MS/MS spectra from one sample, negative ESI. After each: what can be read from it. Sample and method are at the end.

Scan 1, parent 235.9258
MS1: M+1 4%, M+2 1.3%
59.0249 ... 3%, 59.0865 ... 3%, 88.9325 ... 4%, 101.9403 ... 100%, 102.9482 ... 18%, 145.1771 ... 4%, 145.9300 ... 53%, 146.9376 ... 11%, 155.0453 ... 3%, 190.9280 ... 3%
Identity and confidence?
Reads as inorganic or metal-containing ion. (p = 0.80). Elutes at 4.4 min. CE 35.

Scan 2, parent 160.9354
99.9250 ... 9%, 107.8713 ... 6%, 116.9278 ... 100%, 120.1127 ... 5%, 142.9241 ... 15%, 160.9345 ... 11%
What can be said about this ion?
Reads as inorganic or metal-containing ion. (p = 0.80). Elutes at 4.3 min. CE 35.

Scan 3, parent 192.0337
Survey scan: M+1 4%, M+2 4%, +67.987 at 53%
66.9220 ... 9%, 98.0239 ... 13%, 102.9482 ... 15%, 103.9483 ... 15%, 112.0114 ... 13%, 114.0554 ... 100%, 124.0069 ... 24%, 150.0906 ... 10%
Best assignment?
Ion formula probably C6H10NO4S-. (p = 0.86). Elutes at 4.2 min. CE 35.
Candidates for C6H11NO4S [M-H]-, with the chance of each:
Lactoylcysteine, CC(O)C(=O)NC(CS)C(=O)O: 0.12
not listed: 0.88
Assigned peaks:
98.0239 = C4H4NO2- (C2H6O2S lost)
114.0554 = C5H8NO2- (CH2O2S lost)
124.0069 = C2H6NO3S- (C4H4O lost)

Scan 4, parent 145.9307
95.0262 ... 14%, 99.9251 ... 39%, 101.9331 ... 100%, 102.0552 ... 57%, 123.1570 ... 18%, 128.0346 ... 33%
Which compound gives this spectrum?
Reads as inorganic or metal-containing ion. (p = 0.80) The spectrum may be mixed. Elutes at 4.3 min. CE 35.

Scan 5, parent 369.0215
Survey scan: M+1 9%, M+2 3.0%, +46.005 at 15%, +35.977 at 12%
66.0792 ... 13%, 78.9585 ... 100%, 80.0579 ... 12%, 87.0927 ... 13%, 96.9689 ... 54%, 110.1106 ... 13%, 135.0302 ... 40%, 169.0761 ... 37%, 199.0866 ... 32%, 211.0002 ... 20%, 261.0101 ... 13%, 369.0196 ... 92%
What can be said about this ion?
Likely Inosine-5'-monophosphate, O=c1nc[nH]c2c1ncn2C1OC(COP(=O)(O)O)C(O)C1O (C10H13N4O8P, [M+Na-2H]-). Another ion of the same compound would help confirm this. (p = 0.83). Elutes at 4.4 min. CE 35.
Assigned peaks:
78.9585 = O3P- metaphosphate
96.9689 = H2O4P- dihydrogen phosphate
211.0002 = C5H8O7P- (C5H3N4NaO lost)
369.0196 = C10H11N4NaO8P- precursor

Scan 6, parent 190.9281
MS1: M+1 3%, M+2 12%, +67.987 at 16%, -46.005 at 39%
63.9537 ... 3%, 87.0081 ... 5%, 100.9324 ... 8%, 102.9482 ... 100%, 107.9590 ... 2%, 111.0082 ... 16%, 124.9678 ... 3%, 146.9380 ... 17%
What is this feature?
Reads as inorganic or metal-containing ion. (p = 0.80). Elutes at 4.3 min. CE 35.

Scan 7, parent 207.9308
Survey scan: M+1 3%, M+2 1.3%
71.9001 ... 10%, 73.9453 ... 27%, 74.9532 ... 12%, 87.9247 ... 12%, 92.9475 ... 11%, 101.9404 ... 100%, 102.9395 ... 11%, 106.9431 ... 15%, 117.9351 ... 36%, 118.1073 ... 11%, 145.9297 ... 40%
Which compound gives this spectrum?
Reads as inorganic or metal-containing ion. (p = 0.80). Elutes at 4.3 min. CE 35.

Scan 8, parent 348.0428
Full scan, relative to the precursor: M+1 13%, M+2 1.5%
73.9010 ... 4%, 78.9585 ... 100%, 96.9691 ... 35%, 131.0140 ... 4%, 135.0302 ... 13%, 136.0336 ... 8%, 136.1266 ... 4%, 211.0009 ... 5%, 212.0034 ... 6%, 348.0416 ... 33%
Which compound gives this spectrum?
Likely Inosine-5'-monophosphate, O=c1nc[nH]c2c1ncn2C1OC(COP(=O)(O)O)C(O)C1O (C10H13N4O8P, [M-H]-). What was isolated is the M+1 isotope of that ion. (p = 0.78). Elutes at 4.4 min. CE 35.

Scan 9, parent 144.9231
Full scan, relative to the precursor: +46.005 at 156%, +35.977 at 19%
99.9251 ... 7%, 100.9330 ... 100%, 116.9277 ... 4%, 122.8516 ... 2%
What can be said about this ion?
Reads as inorganic or metal-containing ion. (p = 0.80). Elutes at 4.4 min. CE 35.

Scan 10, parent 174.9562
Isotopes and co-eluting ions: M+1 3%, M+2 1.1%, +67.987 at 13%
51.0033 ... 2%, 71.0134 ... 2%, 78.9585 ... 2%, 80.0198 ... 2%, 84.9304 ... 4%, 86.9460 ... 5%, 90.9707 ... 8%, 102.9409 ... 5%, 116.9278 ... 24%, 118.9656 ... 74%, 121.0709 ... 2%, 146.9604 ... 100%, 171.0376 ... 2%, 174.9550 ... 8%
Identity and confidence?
Likely calcium adduct ion: CaC3H3O6-. (p = 0.89). Elutes at 4.3 min. CE 35.

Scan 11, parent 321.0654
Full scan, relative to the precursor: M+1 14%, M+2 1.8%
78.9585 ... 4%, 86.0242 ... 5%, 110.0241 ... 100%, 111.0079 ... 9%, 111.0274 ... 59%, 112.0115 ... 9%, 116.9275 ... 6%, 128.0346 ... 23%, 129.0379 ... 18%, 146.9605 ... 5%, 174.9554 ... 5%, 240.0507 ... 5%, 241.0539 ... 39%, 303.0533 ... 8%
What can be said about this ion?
Ion C11H14NO10-, likely [M-H]- of C11H15NO10; structure open. Likely class: Carboxylic acids and derivatives. What was isolated is the M+1 isotope of that ion. (p = 0.86). Elutes at 4.3 min. CE 35.

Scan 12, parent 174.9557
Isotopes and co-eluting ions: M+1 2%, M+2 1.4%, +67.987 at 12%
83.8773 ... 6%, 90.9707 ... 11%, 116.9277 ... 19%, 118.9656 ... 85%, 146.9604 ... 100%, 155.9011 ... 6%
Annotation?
Likely calcium adduct ion: CaC3H3O6-. (p = 0.89). Elutes at 4.3 min. CE 35.

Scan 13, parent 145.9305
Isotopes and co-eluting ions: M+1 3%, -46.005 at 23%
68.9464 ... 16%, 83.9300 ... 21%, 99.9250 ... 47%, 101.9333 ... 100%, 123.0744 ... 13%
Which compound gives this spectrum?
Reads as inorganic or metal-containing ion. (p = 0.65). Elutes at 4.4 min. CE 35.

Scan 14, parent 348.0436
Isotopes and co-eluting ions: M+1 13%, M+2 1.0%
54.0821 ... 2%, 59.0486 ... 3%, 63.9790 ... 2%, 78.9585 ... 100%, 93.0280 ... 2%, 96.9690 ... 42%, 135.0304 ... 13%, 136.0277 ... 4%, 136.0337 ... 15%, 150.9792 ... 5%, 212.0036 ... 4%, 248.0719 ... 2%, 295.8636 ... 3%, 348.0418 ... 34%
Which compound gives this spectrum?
Likely Inosine-5'-monophosphate, O=c1nc[nH]c2c1ncn2C1OC(COP(=O)(O)O)C(O)C1O (C10H13N4O8P, [M-H]-). Likely class: Purine nucleotides. What was isolated is the M+1 isotope of that ion. (p = 0.85). Elutes at 4.3 min. CE 35.

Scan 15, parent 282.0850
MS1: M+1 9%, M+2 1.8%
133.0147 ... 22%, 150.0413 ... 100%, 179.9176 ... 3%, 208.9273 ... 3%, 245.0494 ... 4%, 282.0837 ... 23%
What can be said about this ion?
[M-H]- of C10H13N5O5; a weak lead is Guanosine, Nc1nc2c(ncn2C2OC(CO)C(O)C2O)c(=O)[nH]1 or something close to it. (p = 0.52). Elutes at 4.3 min. CE 35.
Candidates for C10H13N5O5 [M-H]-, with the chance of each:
Guanosine, Nc1nc2c(ncn2C2OC(CO)C(O)C2O)c(=O)[nH]1: 0.41
Crotonoside, Nc1nc(O)nc2c1ncn2C1OC(CO)C(O)C1O: 0.18
9-pentofuranosyl-9H-purin-6-amine 1-oxide, N=c1c2ncn(C3OC(CO)C(O)C3O)c2ncn1O: 0.06
not listed: 0.35
Assigned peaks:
150.0413 = C5H4N5O- (C5H8O4 lost)
282.0837 = C10H12N5O5- precursor

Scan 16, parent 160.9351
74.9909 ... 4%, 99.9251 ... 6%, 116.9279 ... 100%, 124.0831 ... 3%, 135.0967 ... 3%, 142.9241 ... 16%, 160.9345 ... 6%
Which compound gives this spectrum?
Reads as inorganic or metal-containing ion. (p = 0.80). Elutes at 4.4 min. CE 35.

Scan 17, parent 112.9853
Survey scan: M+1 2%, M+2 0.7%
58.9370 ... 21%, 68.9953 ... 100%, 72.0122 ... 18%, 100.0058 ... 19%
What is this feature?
Ion C2F3O2-, likely [M-H]- of C2HF3O2; structure open. A better scan would help confirm this. (p = 0.92). Elutes at 4.4 min. CE 35.
Candidates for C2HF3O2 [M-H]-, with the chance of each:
Trifluoroacetic acid, O=C(O)C(F)(F)F: 0.41
2,2-difluoro-2-hydroxyacetyl fluoride, O=C(F)C(O)(F)F: 0.16
difluoromethyl carbonofluoridate, O=C(F)OC(F)F: 0.03
not listed: 0.40
Assigned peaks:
68.9953 = CF3- (CO2 lost)

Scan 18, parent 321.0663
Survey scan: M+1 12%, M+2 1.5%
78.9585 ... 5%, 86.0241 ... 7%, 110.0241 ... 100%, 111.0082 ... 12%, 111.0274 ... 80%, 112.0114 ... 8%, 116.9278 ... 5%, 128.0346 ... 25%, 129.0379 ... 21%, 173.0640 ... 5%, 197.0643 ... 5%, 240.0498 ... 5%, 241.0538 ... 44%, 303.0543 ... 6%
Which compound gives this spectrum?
The ion is C11H14NO10-. What was isolated is the M+1 isotope of that ion. Elutes at 4.2 min. CE 35.

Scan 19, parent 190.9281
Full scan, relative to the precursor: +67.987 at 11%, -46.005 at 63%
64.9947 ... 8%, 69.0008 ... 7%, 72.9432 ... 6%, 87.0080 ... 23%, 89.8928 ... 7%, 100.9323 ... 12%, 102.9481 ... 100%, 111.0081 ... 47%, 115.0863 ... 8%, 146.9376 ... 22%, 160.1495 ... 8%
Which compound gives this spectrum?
Reads as inorganic or metal-containing ion. (p = 0.80). Elutes at 4.4 min. CE 35.

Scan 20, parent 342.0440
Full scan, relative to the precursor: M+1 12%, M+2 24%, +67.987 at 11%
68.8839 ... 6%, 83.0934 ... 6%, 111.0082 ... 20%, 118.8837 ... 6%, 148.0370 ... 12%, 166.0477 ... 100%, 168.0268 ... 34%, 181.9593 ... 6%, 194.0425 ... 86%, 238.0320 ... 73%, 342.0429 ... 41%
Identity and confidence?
Ion C11H13NNaO10-, likely [M+Na-2H]- of C11H15NO10; structure open. Likely class: Carboxylic acids and derivatives. Another ion of the same compound would help confirm this. (p = 0.88). Elutes at 4.3 min. CE 35.
Assigned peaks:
111.0082 = C5H3O3-
148.0370 = C6H7NNaO2- (C5H6O8 lost)
166.0477 = C6H9NNaO3- (C5H4O7 lost)
168.0268 = C5H7NNaO4- (C6H6O6 lost)
194.0425 = C7H9NNaO4- (C4H4O6 lost)
238.0320 = C8H9NNaO6- (C3H4O4 lost)
342.0429 = C11H13NNaO10- precursor

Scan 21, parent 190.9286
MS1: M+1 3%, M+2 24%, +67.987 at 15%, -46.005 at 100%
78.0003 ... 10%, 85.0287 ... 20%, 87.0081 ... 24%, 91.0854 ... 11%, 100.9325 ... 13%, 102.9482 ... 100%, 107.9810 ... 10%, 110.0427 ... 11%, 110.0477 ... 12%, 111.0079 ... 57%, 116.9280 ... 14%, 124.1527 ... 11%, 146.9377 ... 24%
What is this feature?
Reads as inorganic or metal-containing ion. (p = 0.80). Elutes at 4.2 min. CE 35.

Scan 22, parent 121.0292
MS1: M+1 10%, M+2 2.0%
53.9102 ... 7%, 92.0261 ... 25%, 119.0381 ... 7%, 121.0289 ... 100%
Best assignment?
Ion formula probably C7H5O2-. (p = 0.52). Elutes at 4.4 min. CE 35.
Candidates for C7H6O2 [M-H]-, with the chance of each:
4-hydroxybenzaldehyde, O=Cc1ccc(O)cc1: 0.27
not listed: 0.73
Assigned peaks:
92.0261 = C6H4O-•
121.0289 = C7H5O2- precursor

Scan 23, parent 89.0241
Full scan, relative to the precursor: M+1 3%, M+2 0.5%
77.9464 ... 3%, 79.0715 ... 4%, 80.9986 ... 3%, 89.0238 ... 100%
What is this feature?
Ion formula probably C3H5O3-. A better scan would help confirm this. Elutes at 4.4 min. CE 35.

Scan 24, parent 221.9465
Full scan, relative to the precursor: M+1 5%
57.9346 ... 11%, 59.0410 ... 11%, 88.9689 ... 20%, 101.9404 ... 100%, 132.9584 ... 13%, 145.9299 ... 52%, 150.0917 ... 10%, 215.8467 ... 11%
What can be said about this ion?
Reads as inorganic or metal-containing ion. (p = 0.80). Elutes at 4.4 min. CE 35.

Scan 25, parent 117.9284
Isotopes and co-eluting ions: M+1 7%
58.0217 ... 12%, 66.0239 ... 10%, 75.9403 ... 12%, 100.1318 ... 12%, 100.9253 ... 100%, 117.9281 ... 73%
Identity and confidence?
Reads as inorganic or metal-containing ion. A better scan would help confirm this. (p = 0.77). Elutes at 4.4 min. CE 35.

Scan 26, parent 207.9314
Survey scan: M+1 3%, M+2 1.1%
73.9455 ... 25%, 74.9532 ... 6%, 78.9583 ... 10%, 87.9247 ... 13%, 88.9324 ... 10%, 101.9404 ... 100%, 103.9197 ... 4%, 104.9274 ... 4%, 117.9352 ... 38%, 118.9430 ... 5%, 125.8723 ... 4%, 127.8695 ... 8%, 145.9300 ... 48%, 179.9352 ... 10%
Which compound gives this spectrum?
Reads as inorganic or metal-containing ion. (p = 0.80). Elutes at 4.3 min. CE 35.

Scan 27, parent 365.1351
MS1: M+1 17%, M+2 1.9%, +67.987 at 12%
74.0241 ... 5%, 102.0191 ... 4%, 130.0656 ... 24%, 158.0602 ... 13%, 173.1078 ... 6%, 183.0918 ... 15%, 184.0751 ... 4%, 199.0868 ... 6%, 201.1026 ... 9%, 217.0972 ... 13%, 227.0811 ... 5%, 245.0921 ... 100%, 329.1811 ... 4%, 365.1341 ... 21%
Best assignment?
[M-H]- of C17H22N2O7; a weak lead is Tryptophan 2-C-mannoside, NC(Cc1c(C2OC(CO)C(O)C(O)C2O)[nH]c2ccccc12)C(=O)O or something close to it. (p = 0.65). Elutes at 4.4 min. CE 35.
Candidates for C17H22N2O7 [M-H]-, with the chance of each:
Tryptophan 2-C-mannoside, NC(Cc1c(C2OC(CO)C(O)C(O)C2O)[nH]c2ccccc12)C(=O)O: 0.37
O=C(O)C1Cc2c([nH]c3ccccc23)C(C(O)C(O)C(O)C(O)CO)N1: 0.13
not listed: 0.50
Assigned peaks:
74.0241 = C2H4NO2-
130.0656 = C9H8N-
158.0602 = C10H8NO-
173.1078 = C11H13N2- (C6H8O7 lost)
183.0918 = C12H11N2- (C5H10O7 lost)
199.0868 = C12H11N2O- (C5H10O6 lost)
201.1026 = C12H13N2O- (C5H8O6 lost)
217.0972 = C12H13N2O2- (C5H8O5 lost)
227.0811 = C13H11N2O2- (C4H10O5 lost)
245.0921 = C13H13N2O3- (C4H8O4 lost)
365.1341 = C17H21N2O7- precursor

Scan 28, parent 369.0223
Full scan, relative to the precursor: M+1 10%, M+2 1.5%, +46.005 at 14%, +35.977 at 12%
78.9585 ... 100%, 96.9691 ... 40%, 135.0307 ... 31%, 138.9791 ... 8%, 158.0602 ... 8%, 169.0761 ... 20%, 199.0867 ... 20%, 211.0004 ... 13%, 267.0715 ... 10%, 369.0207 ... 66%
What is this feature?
Likely Inosine-5'-monophosphate, O=c1nc[nH]c2c1ncn2C1OC(COP(=O)(O)O)C(O)C1O (C10H13N4O8P, [M+Na-2H]-). Another ion of the same compound would help confirm this. (p = 0.85). Elutes at 4.3 min. CE 35.
Assigned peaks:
78.9585 = O3P- metaphosphate
96.9691 = H2O4P- dihydrogen phosphate
211.0004 = C5H8O7P- (C5H3N4NaO lost)
267.0715 = C10H11N4O5- (NaO3P lost)
369.0207 = C10H11N4NaO8P- precursor

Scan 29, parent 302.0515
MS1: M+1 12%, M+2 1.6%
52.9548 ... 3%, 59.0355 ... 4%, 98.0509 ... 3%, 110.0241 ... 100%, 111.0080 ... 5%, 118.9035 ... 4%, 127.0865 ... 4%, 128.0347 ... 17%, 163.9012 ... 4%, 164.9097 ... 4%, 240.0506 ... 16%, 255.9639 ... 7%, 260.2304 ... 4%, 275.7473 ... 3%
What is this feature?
Ion formula probably C11H12NO9-. A better scan would help confirm this. (p = 0.80). Elutes at 4.4 min. CE 35.
Assigned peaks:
110.0241 = C5H4NO2- (C6H8O7 lost)
111.0080 = C5H3O3- (C6H9NO6 lost)
128.0347 = C5H6NO3- (C6H6O6 lost)
240.0506 = C10H10NO6- (CH2O3 lost)

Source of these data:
Sample origin: Homo sapiens
MS platform: Thermo Fusion Tribrid Orbitrap
Material: colon biopsy
Treatment: before FMT-AID
Clinical group: ulcerative colitis
Sample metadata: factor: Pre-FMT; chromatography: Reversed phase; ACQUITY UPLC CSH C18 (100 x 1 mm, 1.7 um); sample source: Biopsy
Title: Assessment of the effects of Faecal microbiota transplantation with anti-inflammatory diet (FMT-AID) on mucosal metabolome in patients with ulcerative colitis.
